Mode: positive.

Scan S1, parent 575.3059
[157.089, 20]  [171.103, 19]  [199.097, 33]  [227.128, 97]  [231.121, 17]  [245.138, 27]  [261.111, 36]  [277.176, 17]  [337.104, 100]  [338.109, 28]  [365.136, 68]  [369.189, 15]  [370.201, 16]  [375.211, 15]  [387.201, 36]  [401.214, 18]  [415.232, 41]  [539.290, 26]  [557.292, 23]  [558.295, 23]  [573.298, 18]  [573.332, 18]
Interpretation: Ion formula C28H47O12+; adduct and structure open. This scan alone may not settle the call. Some main peaks are unassigned, so the spectrum may be mixed. Observed at 300 s.

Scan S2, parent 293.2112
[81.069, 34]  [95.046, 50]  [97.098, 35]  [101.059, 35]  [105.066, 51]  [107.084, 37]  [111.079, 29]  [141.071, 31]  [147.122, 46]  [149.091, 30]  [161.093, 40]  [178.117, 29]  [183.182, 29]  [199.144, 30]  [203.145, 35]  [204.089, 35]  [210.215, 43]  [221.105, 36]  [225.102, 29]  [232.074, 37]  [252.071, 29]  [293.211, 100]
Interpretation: Best ion formula, uncertain: C18H29O3+. Some main peaks are unassigned, so the spectrum may be mixed. Observed at 270 s.

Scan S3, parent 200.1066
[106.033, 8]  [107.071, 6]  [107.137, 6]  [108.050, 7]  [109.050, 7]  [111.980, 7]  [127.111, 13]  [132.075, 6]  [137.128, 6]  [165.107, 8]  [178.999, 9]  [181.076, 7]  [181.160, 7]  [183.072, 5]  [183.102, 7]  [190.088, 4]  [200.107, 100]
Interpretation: Best ion formula, uncertain: C13H14NO+. This scan alone may not settle the call. Observed at 278 s.

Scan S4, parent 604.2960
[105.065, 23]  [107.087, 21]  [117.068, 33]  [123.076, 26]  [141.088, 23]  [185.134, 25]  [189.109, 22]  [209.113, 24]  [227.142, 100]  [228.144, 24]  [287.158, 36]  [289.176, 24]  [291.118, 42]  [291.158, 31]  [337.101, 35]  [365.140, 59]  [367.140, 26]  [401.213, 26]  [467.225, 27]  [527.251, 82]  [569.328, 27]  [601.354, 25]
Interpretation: Neutral losses: C8H13NO5 to 401.213. By mass alone: 105.065 C3H9N2O2+. No confident formula. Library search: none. Observed at 289 s.

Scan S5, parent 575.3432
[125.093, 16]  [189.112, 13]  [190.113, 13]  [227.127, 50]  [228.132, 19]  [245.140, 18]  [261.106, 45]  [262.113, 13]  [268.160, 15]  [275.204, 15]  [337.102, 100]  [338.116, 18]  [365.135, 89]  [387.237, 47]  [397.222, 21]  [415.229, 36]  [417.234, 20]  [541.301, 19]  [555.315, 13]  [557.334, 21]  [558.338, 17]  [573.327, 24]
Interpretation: Best ion formula, uncertain: C29H51O11+. This scan alone may not settle the call. Observed at 319 s.

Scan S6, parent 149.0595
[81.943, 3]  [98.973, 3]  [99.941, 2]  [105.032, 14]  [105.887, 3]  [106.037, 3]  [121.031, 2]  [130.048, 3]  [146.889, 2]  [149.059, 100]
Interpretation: Best ion formula, uncertain: C9H9O2+. Observed at 270 s.

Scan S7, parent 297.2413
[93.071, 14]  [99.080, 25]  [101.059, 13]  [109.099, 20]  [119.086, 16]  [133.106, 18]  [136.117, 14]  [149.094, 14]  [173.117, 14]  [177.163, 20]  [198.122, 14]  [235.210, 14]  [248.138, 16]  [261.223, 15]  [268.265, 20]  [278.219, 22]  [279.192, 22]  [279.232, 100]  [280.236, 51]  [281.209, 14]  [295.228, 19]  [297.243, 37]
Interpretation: Best ion formula, uncertain: C18H33O3+. Some main peaks are unassigned, so the spectrum may be mixed. Observed at 319 s.

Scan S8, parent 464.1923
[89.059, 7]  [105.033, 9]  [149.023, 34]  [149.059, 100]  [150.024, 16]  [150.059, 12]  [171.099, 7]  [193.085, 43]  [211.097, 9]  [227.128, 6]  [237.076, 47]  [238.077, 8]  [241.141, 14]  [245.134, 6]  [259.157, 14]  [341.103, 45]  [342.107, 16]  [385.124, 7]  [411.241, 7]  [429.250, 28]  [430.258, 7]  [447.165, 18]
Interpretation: Likely formula C23H26O9 ([M+NH4]+, ion C23H30NO9+). Class: Benzene and substituted derivatives. This scan alone may not settle the call. (p = 0.89). Observed at 280 s.
Ranked candidates for C23H26O9 [M+NH4]+: O=C(OCCOCCOC(=O)c1ccccc1C(=O)OCCOCCO)c1ccccc1 (in silico) 18%; not listed 82%
Assigned peaks: 447.165 = C23H27O9+; 259.157 = C16H21NO2+•; 237.076 = C12H13O5+; 227.128 = C12H19O4+; 211.097 = C11H15O4+; 193.085 = C11H13O3+; 149.059 = C9H9O2+; 149.023 = C8H5O3+; 105.033 = C7H5O+; 89.059 = C4H9O2+

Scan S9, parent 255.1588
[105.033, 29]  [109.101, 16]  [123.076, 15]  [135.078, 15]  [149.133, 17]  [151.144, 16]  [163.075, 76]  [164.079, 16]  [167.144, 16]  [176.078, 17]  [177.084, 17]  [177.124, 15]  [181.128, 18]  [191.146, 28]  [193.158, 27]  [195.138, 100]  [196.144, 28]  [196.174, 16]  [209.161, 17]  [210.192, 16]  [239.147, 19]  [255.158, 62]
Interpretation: Best ion formula, uncertain: C14H23O4+. Some main peaks are unassigned, so the spectrum may be mixed. Observed at 272 s.

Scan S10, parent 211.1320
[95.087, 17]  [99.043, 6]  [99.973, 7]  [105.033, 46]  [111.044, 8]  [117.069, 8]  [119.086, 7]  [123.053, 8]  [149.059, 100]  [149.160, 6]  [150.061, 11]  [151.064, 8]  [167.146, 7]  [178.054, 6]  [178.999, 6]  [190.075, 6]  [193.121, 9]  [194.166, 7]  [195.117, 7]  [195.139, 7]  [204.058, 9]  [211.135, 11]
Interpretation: Likely formula C12H18O3 ([M+H]+, ion C12H19O3+). This scan alone may not settle the call. (p = 0.90). Observed at 274 s.
Assigned peaks: 193.121 = C12H17O2+; 149.059 = C9H9O2+; 119.086 = C9H11+; 117.069 = C9H9+; 111.044 = C6H7O2+; 105.033 = C7H5O+; 99.043 = C5H7O2+

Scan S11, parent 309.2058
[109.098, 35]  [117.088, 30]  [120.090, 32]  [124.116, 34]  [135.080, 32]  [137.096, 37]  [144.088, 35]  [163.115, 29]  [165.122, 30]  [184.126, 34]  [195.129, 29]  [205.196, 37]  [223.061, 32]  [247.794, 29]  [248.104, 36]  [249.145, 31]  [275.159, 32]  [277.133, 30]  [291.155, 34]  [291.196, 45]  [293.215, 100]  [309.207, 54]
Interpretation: By mass alone: 137.096 C9H13O+, 135.080 C9H11O+. No confident formula. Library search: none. Observed at 288 s.

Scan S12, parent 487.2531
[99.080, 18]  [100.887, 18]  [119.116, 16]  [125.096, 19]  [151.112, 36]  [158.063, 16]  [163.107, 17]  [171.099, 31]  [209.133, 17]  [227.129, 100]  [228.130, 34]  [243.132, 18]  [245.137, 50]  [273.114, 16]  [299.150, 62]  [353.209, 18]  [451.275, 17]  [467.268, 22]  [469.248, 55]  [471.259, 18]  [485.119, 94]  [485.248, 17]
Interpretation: Neutral losses: HCl to 451.275. By mass alone: 163.107 C6H15N2O3+, 125.096 C8H13O+, 99.080 C6H11O+. No confident formula. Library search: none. Observed at 279 s.

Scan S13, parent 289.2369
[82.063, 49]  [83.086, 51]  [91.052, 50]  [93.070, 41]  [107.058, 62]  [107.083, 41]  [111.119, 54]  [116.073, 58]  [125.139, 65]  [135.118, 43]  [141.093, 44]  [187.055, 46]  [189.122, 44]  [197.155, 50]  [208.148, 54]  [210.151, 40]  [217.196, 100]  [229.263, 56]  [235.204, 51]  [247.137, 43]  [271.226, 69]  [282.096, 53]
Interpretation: Best ion formula, uncertain: C16H33O4+. Some main peaks are unassigned, so the spectrum may be mixed. Observed at 271 s.

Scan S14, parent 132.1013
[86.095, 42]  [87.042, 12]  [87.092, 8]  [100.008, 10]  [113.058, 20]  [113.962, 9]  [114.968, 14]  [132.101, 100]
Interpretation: Best ion formula, uncertain: C6H14NO2+. This scan alone may not settle the call. Observed at 301 s.

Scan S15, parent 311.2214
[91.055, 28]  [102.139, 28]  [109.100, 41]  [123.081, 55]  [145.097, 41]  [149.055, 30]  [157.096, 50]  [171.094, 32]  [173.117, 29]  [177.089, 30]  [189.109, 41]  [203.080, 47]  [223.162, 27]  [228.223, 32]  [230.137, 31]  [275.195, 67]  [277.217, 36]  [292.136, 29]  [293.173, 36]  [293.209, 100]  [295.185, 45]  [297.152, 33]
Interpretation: Neutral losses: H2O to 293.209. By mass alone: 173.117 C9H17O3+, 123.081 C8H11O+, 109.100 C8H13+. No confident formula. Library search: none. Observed at 272 s.

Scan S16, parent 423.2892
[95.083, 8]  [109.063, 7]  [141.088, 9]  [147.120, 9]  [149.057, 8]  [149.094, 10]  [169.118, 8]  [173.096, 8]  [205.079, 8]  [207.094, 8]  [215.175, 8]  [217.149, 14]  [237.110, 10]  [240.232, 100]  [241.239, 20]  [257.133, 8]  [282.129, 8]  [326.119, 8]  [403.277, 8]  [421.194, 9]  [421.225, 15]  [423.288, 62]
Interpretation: [M+H]+ of C20H42N2O5S; probably CCCCCCCCCCCC(=O)NCCC[N+](C)(C)CC(O)CS(=O)(=O)[O-] or a near isomer. (p = 0.70). Observed at 285 s.
Ranked candidates for C20H42N2O5S [M+H]+: CCCCCCCCCCCC(=O)NCCC[N+](C)(C)CC(O)CS(=O)(=O)[O-] 70%; not listed 30%
Assigned peaks: 423.288 = C20H43N2O5S+ (precursor); 240.232 = C15H30NO+; 215.175 = C11H23N2O2+; 207.094 = C11H15N2S+; 205.079 = C11H13N2S+; 173.096 = C12H13O+; 147.120 = C8H19S+

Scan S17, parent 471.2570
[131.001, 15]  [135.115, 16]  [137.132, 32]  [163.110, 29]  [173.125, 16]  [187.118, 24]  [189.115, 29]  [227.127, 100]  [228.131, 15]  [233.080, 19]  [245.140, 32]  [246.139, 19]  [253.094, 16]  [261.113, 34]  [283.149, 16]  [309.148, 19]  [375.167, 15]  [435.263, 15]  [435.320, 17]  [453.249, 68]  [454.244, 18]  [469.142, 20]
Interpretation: By mass alone: 137.132 C10H17+. No confident formula. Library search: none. Observed at 291 s.

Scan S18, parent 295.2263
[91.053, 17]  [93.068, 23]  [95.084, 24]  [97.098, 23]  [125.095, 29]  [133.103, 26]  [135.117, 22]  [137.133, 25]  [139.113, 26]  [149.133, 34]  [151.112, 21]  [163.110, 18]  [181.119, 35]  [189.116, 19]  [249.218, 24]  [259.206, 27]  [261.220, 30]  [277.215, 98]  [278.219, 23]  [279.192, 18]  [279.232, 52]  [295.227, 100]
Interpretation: Ion formula C18H31O3+; adduct and structure open. Observed at 321 s.

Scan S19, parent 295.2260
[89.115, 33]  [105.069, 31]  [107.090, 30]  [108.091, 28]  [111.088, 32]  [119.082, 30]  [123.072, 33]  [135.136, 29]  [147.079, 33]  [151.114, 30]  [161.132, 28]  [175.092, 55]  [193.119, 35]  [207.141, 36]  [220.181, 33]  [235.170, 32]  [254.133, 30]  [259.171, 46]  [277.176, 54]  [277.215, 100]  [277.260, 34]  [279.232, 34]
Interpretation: Best ion formula, uncertain: C18H31O3+. Some main peaks are unassigned, so the spectrum may be mixed. Observed at 289 s.

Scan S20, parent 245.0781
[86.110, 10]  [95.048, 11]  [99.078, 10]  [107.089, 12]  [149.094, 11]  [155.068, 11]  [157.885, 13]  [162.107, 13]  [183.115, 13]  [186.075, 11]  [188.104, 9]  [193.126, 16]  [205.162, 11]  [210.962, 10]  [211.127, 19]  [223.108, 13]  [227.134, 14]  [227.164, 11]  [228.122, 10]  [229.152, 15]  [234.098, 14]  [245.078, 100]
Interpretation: Best ion formula, uncertain: C12H14NaO4+. This scan alone may not settle the call. Some main peaks are unassigned, so the spectrum may be mixed. Observed at 283 s.

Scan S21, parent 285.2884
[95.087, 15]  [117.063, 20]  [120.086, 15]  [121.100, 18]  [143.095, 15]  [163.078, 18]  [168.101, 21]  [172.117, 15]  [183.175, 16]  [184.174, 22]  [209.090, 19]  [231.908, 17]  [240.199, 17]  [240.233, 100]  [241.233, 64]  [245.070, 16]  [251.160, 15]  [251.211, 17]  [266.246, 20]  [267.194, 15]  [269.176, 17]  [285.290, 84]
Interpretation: Ion formula C17H37N2O+; adduct and structure open. This scan alone may not settle the call. Some main peaks are unassigned, so the spectrum may be mixed. Observed at 286 s.

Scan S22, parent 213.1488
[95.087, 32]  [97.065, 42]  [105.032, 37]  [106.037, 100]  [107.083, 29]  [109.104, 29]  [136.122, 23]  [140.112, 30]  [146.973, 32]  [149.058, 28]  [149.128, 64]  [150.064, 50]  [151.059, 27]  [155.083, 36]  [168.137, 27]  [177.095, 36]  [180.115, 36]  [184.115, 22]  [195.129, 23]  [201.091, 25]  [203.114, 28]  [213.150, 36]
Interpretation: Best ion formula, uncertain: C12H21O3+. This scan alone may not settle the call. Some main peaks are unassigned, so the spectrum may be mixed. Observed at 275 s.

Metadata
Organism or sample type: Homo sapiens
Acquired on: maXis
Preparation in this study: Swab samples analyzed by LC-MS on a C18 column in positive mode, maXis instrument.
Run details: method: C18 column, positive mode, maXis; material: skin swab, chest
Data set: Surferbiome London
MassIVE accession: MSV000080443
